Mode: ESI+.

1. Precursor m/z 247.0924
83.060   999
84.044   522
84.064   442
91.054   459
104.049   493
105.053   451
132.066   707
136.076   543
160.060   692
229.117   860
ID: Ion formula probably C9H15N2O6+. Likely class: Carboxylic acids and derivatives. Confidence 0.75. The spectrum may be mixed. Retention time: 333 s. Collision energy 35.
Peak assignments: m/z 83.060 C4H7N2+ (C5H8O6 lost); m/z 84.044 C4H6NO+ (C5H9NO5 lost); m/z 91.054 C7H7+ (C2H8N2O6 lost); m/z 104.049 C7H6N+ (C2H9NO6 lost); m/z 132.066 C5H10NO3+ (C4H5NO3 lost); m/z 136.076 C8H10NO+ (CH5NO5 lost); m/z 160.060 C6H10NO4+ (C3H5NO2 lost)

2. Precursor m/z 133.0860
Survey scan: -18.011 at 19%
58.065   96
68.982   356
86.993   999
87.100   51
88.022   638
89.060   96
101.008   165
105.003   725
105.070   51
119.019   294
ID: Composition C6H13O3+; not identified further. Possibly formed in the source. Much of the strong signal is not assigned to this ion. Retention time: 337 s. Collision energy 35.

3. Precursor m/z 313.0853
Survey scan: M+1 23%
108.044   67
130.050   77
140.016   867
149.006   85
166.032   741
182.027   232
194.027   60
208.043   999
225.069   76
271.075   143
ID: [M+H]+ of C13H16N2O5S, probably Acetaminophen mercapturate, CC(=O)Nc1ccc(O)c(SCC(NC(C)=O)C(=O)O)c1. Likely class: Carboxylic acids and derivatives. Confidence 0.75. Retention time: 337 s. Collision energy 35.
Chance of each structure for C13H16N2O5S [M+H]+: 75% Acetaminophen mercapturate, CC(=O)Nc1ccc(O)c(SCC(NC(C)=O)C(=O)O)c1; 25% something else
Peak assignments: m/z 108.044 C6H6NO+; m/z 130.050 C5H8NO3+ from *CC(NC(C)=O)C(=O)O; m/z 140.016 C6H6NOS+ (C7H11NO4 lost); m/z 149.006 C8H5OS+ (C5H12N2O4 lost); m/z 166.032 C8H8NOS+ (C5H9NO4 lost); m/z 182.027 C8H8NO2S+ from *Sc1cc(NC(C)=O)ccc1O; m/z 194.027 C9H8NO2S+ (C4H9NO3 lost); m/z 208.043 C10H10NO2S+ (C3H7NO3 lost); m/z 225.069 C10H13N2O2S+ (C3H4O3 lost); m/z 271.075 C11H15N2O4S+ (C2H2O lost)

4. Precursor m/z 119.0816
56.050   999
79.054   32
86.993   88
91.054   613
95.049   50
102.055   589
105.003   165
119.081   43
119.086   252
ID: Likely formula C4H10N2O2 ([M+H]+, ion C4H11N2O2+). Confidence 0.80. The spectrum may be mixed. Retention time: 339 s. Collision energy 35.
Chance of each structure for C4H10N2O2 [M+H]+: 47% 2,4-Diaminobutyric acid, NCCC(N)C(=O)O; 15% N-(2-Aminoethyl)glycine, NCCNCC(=O)O; 3% 2,3-diaminobutanoic acid, CC(N)C(N)C(=O)O; 35% something else
Peak assignments: m/z 56.050 C3H6N+ (CH5NO2 lost); m/z 102.055 C4H8NO2+ (NH3 lost); m/z 119.081 C4H11N2O2+ (precursor)

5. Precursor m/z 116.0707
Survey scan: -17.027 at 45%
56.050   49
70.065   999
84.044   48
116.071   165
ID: [M+H]+ of C5H9NO2, probably Proline, O=C(O)C1CCCN1. Confidence 0.71. Retention time: 341 s. Collision energy 35.
Chance of each structure for C5H9NO2 [M+H]+: 71% Proline, O=C(O)C1CCCN1; 29% something else
Peak assignments: m/z 56.050 C3H6N+ (C2H4O2 lost); m/z 70.065 C4H8N+ pyrrolinium (proline/pyrrolidine immonium); m/z 84.044 C4H6NO+ (CH4O lost); m/z 116.071 C5H10NO2+ (precursor)

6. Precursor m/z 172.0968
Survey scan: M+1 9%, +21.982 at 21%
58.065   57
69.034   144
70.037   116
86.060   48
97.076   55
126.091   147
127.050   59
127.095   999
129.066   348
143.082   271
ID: Ion formula probably C8H14NO3+. Much of the strong signal is not assigned to this ion. Retention time: 342 s. Collision energy 35.

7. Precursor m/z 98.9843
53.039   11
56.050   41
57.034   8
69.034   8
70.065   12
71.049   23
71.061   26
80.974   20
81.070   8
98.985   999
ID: Losses from the precursor: H2O to 80.974. Retention time: 342 s. Collision energy 35.

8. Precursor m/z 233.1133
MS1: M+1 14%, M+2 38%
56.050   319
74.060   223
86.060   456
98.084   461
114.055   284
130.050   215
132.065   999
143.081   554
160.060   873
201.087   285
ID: Ion formula probably C9H17N2O5+. Confidence 0.78. Retention time: 345 s. Collision energy 35.
Peak assignments: m/z 56.050 C3H6N+ (C6H11NO5 lost); m/z 74.060 C3H8NO+ (C6H9NO4 lost); m/z 86.060 C4H8NO+ (C5H9NO4 lost); m/z 114.055 C5H8NO2+ (C4H9NO3 lost); m/z 130.050 C5H8NO3+ (C4H9NO2 lost); m/z 132.065 C5H10NO3+ (C4H7NO2 lost); m/z 143.081 C6H11N2O2+ (C3H6O3 lost); m/z 160.060 C6H10NO4+ (C3H7NO lost); m/z 201.087 C8H13N2O4+ (CH4O lost)

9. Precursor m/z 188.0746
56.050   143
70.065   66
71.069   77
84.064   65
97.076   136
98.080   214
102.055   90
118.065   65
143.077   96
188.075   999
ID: Composition C7H11N2O4+; not identified further. What was isolated is the M+1 isotope of that ion. Retention time: 349 s. Collision energy 35.

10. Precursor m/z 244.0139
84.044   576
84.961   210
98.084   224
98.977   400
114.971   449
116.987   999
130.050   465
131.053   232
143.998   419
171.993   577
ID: Probably not a sample metabolite as such: iron adduct ion, FeC7H12N2O4+. A better scan would help confirm this. Confidence 0.88. Retention time: 349 s. Collision energy 35.

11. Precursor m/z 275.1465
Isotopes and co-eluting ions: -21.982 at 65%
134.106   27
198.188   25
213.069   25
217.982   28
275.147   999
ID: Composition C11H24NaO6+; not identified further. This ion alone may not settle the call. Retention time: 350 s. Collision energy 35.

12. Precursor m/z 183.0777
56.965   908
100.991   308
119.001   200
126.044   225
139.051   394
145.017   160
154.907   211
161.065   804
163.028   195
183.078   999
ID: Unknown. Retention time: 356 s. Collision energy 35.

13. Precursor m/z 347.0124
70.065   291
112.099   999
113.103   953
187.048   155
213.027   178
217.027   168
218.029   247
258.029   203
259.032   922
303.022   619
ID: Losses from the precursor: CO2 to 303.022. Small ions: 70.065 C4H8N+. Retention time: 358 s. Collision energy 35.

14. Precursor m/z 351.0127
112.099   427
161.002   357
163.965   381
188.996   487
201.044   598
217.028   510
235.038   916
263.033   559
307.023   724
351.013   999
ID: Losses from the precursor: CO2 to 307.023. Retention time: 359 s. Collision energy 35.

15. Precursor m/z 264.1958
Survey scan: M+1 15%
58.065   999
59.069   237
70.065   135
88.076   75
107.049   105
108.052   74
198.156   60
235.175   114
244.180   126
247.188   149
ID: [M+H]+ of C16H25NO2; a weak lead is Desvenlafaxine, CN(C)CC(c1ccc(O)cc1)C1(O)CCCCC1 or something close to it. Confidence 0.59. Retention time: 367 s. Collision energy 35.
Chance of each structure for C16H25NO2 [M+H]+: 46% Desvenlafaxine, CN(C)CC(c1ccc(O)cc1)C1(O)CCCCC1; 7% CC1CCCC(CN(C)C)C1(O)c1ccccc1O; 6% CC1CCCC(CN(C)C)C1(O)c1cccc(O)c1; 4% 3-[2-(dimethylamino)-2-(1-hydroxycyclohexyl)ethyl]phenol, CN(C)C(Cc1cccc(O)c1)C1(O)CCCCC1; 3% 2-[2-(dimethylamino)-1-(1-hydroxycyclohexyl)ethyl]phenol, CN(C)CC(c1ccccc1O)C1(O)CCCCC1; 34% something else
Peak assignments: m/z 58.065 C3H8N+; m/z 70.065 C4H8N+ (C12H18O2 lost); m/z 88.076 C4H10NO+ (C12H16O lost); m/z 107.049 C7H7O+ (C9H19NO lost)

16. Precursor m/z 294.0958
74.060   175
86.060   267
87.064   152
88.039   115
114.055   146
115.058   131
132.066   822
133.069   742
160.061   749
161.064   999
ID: Small ions: 160.061 C6H10NO4+, 132.066 C5H10NO3+, 114.055 C5H8NO2+, 88.039 C3H6NO2+, 86.060 C4H8NO+, 74.060 C3H8NO+. The spectrum may be mixed. Retention time: 371 s. Collision energy 35.

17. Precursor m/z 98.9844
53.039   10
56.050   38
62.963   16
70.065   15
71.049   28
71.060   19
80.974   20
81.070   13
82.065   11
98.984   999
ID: Losses from the precursor: H2O to 80.974, 2 H2O to 62.963. Retention time: 377 s. Collision energy 35.

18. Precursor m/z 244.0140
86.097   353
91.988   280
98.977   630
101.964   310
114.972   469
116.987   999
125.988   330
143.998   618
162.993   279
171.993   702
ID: Probably not a sample metabolite as such: iron adduct ion, FeC7H12N2O4+. Confidence 0.89. Retention time: 378 s. Collision energy 35.

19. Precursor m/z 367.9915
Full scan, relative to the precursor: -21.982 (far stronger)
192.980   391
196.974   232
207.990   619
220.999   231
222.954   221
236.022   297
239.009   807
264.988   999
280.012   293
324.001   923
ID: Probably not a sample metabolite as such: iron adduct ion, FeC9H14NO11+. Confidence 0.84. Retention time: 378 s. Collision energy 35.

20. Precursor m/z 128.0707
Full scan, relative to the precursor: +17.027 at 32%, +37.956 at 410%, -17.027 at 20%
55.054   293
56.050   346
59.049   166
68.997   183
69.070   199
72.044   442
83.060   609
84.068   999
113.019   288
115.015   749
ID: Ion formula probably C6H10NO2+. Much of the strong signal is not assigned to this ion. Retention time: 379 s. Collision energy 35.

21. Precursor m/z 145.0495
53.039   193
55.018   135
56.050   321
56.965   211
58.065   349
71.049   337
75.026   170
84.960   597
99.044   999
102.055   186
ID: Composition C6H9O4+; not identified further. The spectrum may be mixed. Retention time: 379 s. Collision energy 35.

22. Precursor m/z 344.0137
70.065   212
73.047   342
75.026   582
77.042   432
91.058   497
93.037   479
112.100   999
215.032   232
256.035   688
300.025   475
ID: Losses from the precursor: CO2 to 300.025. Small ions: 70.065 C4H8N+. The spectrum may be mixed. Retention time: 381 s. Collision energy 35.

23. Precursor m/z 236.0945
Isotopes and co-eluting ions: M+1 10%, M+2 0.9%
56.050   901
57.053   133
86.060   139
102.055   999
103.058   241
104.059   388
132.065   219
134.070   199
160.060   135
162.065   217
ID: Ion formula probably C9H18NO4S+. The call may need more than this one scan. Confidence 0.59. Retention time: 382 s. Collision energy 35.
Peak assignments: m/z 56.050 C3H6N+ (C6H12O4S lost); m/z 86.060 C4H8NO+ (C5H10O3S lost); m/z 102.055 C4H8NO2+ (C5H10O2S lost); m/z 132.065 C5H10NO3+ (C4H8OS lost); m/z 160.060 C6H10NO4+ (C3H8S lost)

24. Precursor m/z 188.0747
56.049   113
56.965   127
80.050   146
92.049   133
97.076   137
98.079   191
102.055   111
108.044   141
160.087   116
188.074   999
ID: Composition C7H11N2O4+; not identified further. What was isolated is the M+1 isotope of that ion. Retention time: 384 s. Collision energy 35.

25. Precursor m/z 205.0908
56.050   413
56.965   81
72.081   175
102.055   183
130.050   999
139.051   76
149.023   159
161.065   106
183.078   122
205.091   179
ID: No confident match or formula. The spectrum may be mixed. Retention time: 388 s. Collision energy 35.

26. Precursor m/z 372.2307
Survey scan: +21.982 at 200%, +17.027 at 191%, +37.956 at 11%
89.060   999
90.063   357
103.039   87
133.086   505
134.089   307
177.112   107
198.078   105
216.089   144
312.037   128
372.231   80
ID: [M+H]+ of C16H34O9, probably Octaethylene glycol, OCCOCCOCCOCCOCCOCCOCCOCCO. What was isolated is the M+1 isotope of that ion. Confidence 0.83. Retention time: 389 s. Collision energy 35.

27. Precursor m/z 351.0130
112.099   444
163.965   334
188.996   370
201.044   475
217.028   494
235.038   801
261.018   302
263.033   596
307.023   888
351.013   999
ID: Losses from the precursor: CO2 to 307.023. Tentative formulas, best first: C10H11N2O10S+ (88% of fragment height). Retention time: 405 s. Collision energy 35.

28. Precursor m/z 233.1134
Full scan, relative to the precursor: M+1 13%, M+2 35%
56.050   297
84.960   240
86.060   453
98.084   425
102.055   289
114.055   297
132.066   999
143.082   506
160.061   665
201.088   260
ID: Ion formula probably C9H17N2O5+. Confidence 0.78. Retention time: 406 s. Collision energy 35.
Peak assignments: m/z 56.050 C3H6N+ (C6H11NO5 lost); m/z 86.060 C4H8NO+ (C5H9NO4 lost); m/z 102.055 C4H8NO2+ (C5H9NO3 lost); m/z 114.055 C5H8NO2+ (C4H9NO3 lost); m/z 132.066 C5H10NO3+ (C4H7NO2 lost); m/z 143.082 C6H11N2O2+ (C3H6O3 lost); m/z 160.061 C6H10NO4+ (C3H7NO lost); m/z 201.088 C8H13N2O4+ (CH4O lost)

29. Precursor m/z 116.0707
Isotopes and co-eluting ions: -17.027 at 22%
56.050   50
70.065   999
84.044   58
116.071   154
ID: Likely formula C5H9NO2 ([M+H]+, ion C5H10NO2+). Likely class: Carboxylic acids and derivatives. Confidence 0.86. Retention time: 407 s. Collision energy 35.
Chance of each structure for C5H9NO2 [M+H]+: 36% Proline, O=C(O)C1CCCN1; 64% something else
Peak assignments: m/z 56.050 C3H6N+ (C2H4O2 lost); m/z 70.065 C4H8N+ (CH2O2 lost); m/z 84.044 C4H6NO+ (CH4O lost); m/z 116.071 C5H10NO2+ (precursor)

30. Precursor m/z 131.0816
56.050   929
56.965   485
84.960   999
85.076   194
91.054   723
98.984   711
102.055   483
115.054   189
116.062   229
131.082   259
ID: Likely formula C5H10N2O2 ([M+H]+, ion C5H11N2O2+). Much of the strong signal is not assigned to this ion. The spectrum may be mixed. Retention time: 409 s. Collision energy 35.

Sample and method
Instrument: Thermo Orbitrap ID-X tribrid
Study design: Plasma metabolomics of adult COVID-19 patients to find metabolite changes linked to disease severity (non-severe outpatients versus severe hospitalized patients).
Run type: pooled QC
This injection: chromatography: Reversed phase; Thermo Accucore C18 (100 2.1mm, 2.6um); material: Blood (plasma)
Project: Metabolomics of COVID patients
